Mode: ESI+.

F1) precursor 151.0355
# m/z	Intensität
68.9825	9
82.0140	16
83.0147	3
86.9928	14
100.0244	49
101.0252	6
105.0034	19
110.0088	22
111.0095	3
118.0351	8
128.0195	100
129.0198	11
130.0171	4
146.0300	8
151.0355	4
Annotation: Reads as magnesium adduct ion (MgC5H7N2O2+). It comes off at 2.8 min.

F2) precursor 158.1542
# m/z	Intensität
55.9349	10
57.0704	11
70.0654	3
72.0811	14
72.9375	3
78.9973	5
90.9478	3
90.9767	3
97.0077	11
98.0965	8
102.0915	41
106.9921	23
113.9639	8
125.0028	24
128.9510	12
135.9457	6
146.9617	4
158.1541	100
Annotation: Composition C9H20NO+; not identified further. It comes off at 2.9 min.

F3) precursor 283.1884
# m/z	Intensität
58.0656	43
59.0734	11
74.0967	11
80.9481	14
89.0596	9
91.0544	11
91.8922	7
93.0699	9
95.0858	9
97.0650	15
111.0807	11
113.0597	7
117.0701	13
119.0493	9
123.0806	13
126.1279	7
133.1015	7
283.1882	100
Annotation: Low-mass fragments fit 126.1279 C8H16N+, 89.0596 C4H9O2+, 74.0967 C4H12N+, 58.0656 C3H8N+. Commonly read as 89.0596 (polyethylene glycol unit), though other structures fit. It comes off at 2.9 min.

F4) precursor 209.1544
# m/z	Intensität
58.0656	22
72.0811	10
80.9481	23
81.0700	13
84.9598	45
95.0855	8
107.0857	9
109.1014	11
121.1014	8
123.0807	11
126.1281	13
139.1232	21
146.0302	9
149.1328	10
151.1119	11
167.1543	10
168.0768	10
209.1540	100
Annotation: Ion formula probably C13H21O2+. It comes off at 2.9 min.

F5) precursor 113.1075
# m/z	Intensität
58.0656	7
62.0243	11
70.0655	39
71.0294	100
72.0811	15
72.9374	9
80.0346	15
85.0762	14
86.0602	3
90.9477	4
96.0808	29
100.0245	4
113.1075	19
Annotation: Likely formula C6H12N2 ([M+H]+, ion C6H13N2+). Some main peaks are unassigned, so the spectrum may be mixed. It comes off at 2.9 min.

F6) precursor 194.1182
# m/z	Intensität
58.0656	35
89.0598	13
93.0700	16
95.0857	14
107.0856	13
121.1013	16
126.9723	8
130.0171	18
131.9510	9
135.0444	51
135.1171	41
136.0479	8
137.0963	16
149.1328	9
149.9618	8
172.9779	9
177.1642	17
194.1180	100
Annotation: Likely formula C11H15NO2 ([M+H]+, ion C11H16NO2+). It comes off at 2.9 min.
Peak formulas, by exact mass: 58.0656 C3H8N+ (C8H8O2 lost); 93.0700 C7H9+ (C4H7NO2 lost); 95.0857 C7H11+ (C4H5NO2 lost); 107.0856 C8H11+ (C3H5NO2 lost); 121.1013 C9H13+ (C2H3NO2 lost); 135.0444 C8H7O2+ (C3H9N lost); 135.1171 C10H15+ (CHNO2 lost); 137.0963 C9H13O+ (C2H3NO lost); 194.1180 C11H16NO2+ precursor

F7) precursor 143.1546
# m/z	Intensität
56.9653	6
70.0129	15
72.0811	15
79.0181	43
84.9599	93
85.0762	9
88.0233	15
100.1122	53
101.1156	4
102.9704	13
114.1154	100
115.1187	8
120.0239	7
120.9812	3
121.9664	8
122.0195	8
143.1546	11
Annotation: Likely formula C8H18N2 ([M+H]+, ion C8H19N2+). It comes off at 2.9 min.

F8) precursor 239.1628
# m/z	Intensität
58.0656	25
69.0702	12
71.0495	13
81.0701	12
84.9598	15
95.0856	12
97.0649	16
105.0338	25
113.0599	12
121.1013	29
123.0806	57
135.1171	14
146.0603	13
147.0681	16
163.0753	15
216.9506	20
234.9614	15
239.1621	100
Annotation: Ion formula probably C12H24NaO3+. This ion alone may not settle the call. It comes off at 2.9 min.
Peak formulas, by exact mass: 69.0702 C5H9+ (C7H15NaO3 lost); 71.0495 C4H7O+ (C8H17NaO2 lost); 81.0701 C6H9+ (C6H15NaO3 lost); 95.0856 C7H11+ (C5H13NaO3 lost); 97.0649 C6H9O+ (C6H15NaO2 lost); 113.0599 C6H9O2+ (C6H15NaO lost); 121.1013 C9H13+ (C3H11NaO3 lost); 123.0806 C8H11O+ (C4H13NaO2 lost); 135.1171 C10H15+ (C2H9NaO3 lost); 239.1621 C12H24NaO3+ precursor

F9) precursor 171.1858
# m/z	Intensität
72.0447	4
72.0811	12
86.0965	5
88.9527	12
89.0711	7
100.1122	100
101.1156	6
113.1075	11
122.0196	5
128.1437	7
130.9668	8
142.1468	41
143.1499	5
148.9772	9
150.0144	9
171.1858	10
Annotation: Likely formula C10H22N2 ([M+H]+, ion C10H23N2+). It comes off at 2.9 min.
Peak formulas, by exact mass: 72.0811 C4H10N+ (C6H13N lost); 86.0965 C5H12N+ (C5H11N lost); 100.1122 C6H14N+ (C4H9N lost); 113.1075 C6H13N2+ (C4H10 lost); 128.1437 C8H18N+ (C2H5N lost); 171.1858 C10H23N2+ precursor
Ranked candidates for C10H22N2 [M+H]+: N,N,N',N'-tetraethylethene-1,2-diamine, CCN(C=CN(CC)CC)CC: 0.17; other: 0.83

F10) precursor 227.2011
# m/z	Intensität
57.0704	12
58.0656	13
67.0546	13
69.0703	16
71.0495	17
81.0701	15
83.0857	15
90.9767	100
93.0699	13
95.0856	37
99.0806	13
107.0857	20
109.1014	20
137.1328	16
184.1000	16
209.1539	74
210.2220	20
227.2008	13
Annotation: Likely formula C14H26O2 ([M+H]+, ion C14H27O2+). It comes off at 2.9 min.
Peak formulas, by exact mass: 57.0704 C4H9+ (C10H18O2 lost); 67.0546 C5H7+ (C9H20O2 lost); 69.0703 C5H9+ (C9H18O2 lost); 71.0495 C4H7O+ (C10H20O lost); 81.0701 C6H9+ (C8H18O2 lost); 83.0857 C6H11+ (C8H16O2 lost); 93.0699 C7H9+ (C7H18O2 lost); 95.0856 C7H11+ (C7H16O2 lost); 99.0806 C6H11O+ (C8H16O lost); 107.0857 C8H11+ (C6H16O2 lost); 109.1014 C8H13+ (C6H14O2 lost); 137.1328 C10H17+ (C4H10O2 lost); 227.2008 C14H27O2+ precursor

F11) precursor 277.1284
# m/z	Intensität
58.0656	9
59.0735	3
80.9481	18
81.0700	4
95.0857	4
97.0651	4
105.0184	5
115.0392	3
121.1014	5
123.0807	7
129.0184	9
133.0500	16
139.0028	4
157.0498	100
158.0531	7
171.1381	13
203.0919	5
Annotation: [M+H]+ of C12H20O7, probably Triethyl citrate, CCOC(=O)CC(O)(CC(=O)OCC)C(=O)OCC. It comes off at 3.0 min.
Peak formulas, by exact mass: 95.0857 C7H11+ (C5H10O7 lost); 97.0651 C6H9O+ (C6H12O6 lost); 105.0184 C3H5O4+ (C9H16O3 lost); 121.1014 C9H13+ (C3H8O7 lost); 123.0807 C8H11O+ (C4H10O6 lost); 129.0184 C5H5O4+ (C7H16O3 lost); 133.0500 C5H9O4+ (C7H12O3 lost); 157.0498 C7H9O4+ (C5H12O3 lost); 171.1381 C10H19O2+ (C2H2O5 lost); 203.0919 C9H15O5+ (C3H6O2 lost)
Ranked candidates for C12H20O7 [M+H]+: Triethyl citrate, CCOC(=O)CC(O)(CC(=O)OCC)C(=O)OCC: 0.71; CCOC(=O)C1OC(C)(OCC)OC1C(=O)OCC: 0.05; 2,5-diethoxy-3-ethoxycarbonyl-5-oxopentanoic acid, CCOC(=O)CC(C(=O)OCC)C(OCC)C(=O)O: 0.03; triethyl 1-hydroxypropane-1,2,3-tricarboxylate, CCOC(=O)CC(C(=O)OCC)C(O)C(=O)OCC: 0.03; other: 0.18

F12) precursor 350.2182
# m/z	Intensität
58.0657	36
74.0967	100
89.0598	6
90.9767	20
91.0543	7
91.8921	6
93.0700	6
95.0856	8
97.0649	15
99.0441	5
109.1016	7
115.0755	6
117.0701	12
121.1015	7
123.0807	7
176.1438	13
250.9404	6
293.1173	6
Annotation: Ion formula probably C16H32NO7+. The call may need more than this one scan. It comes off at 3.0 min.
Peak formulas, by exact mass: 58.0657 C3H8N+; 74.0967 C4H12N+; 89.0598 C4H9O2+; 91.0543 C7H7+; 93.0700 C7H9+; 95.0856 C7H11+; 97.0649 C6H9O+; 99.0441 C5H7O2+; 109.1016 C8H13+; 115.0755 C6H11O2+; 117.0701 C9H9+; 121.1015 C9H13+; 123.0807 C8H11O+; 176.1438 C12H18N+ (C4H14O7 lost)

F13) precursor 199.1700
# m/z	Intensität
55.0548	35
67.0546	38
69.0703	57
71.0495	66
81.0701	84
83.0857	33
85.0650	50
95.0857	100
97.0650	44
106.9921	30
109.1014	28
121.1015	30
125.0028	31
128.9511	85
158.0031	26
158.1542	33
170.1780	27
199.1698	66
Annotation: Likely formula C12H22O2 ([M+H]+, ion C12H23O2+). It comes off at 3.0 min.
Peak formulas, by exact mass: 55.0548 C4H7+ (C8H16O2 lost); 67.0546 C5H7+ (C7H16O2 lost); 69.0703 C5H9+ (C7H14O2 lost); 71.0495 C4H7O+ (C8H16O lost); 81.0701 C6H9+ (C6H14O2 lost); 83.0857 C6H11+ (C6H12O2 lost); 85.0650 C5H9O+ (C7H14O lost); 95.0857 C7H11+ (C5H12O2 lost); 97.0650 C6H9O+ (C6H14O lost); 109.1014 C8H13+ (C4H10O2 lost); 121.1015 C9H13+ (C3H10O2 lost); 199.1698 C12H23O2+ precursor

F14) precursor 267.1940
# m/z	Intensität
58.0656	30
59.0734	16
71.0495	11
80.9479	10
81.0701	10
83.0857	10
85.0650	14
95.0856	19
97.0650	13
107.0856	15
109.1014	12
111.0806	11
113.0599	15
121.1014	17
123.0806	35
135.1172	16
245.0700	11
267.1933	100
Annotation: Low-mass fragments fit 135.1172 C10H15+, 121.1014 C9H13+, 113.0599 C6H9O2+, 111.0806 C7H11O+, 109.1014 C8H13+, 107.0856 C8H11+, 97.0650 C6H9O+, 95.0856 C7H11+, 85.0650 C5H9O+, 83.0857 C6H11+, 81.0701 C6H9+, 71.0495 C4H7O+, 58.0656 C3H8N+. It comes off at 3.0 min.

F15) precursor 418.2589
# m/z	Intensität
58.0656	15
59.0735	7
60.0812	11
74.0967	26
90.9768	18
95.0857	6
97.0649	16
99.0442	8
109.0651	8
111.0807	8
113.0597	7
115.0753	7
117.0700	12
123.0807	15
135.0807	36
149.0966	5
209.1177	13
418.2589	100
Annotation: Low-mass fragments fit 149.0966 C10H13O+, 135.0807 C9H11O+, 123.0807 C8H11O+, 117.0700 C9H9+, 111.0807 C7H11O+, 109.0651 C7H9O+, 99.0442 C5H7O2+, 95.0857 C7H11+, 74.0967 C4H12N+, 60.0812 C3H10N+, 58.0656 C3H8N+. It comes off at 3.0 min.

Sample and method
Mass spectrometer: Q Exactive
Study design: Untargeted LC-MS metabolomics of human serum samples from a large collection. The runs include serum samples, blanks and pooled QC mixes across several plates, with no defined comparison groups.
Run type: blank
Dataset: U19 T1000 Serum Untargeted Metabolomics
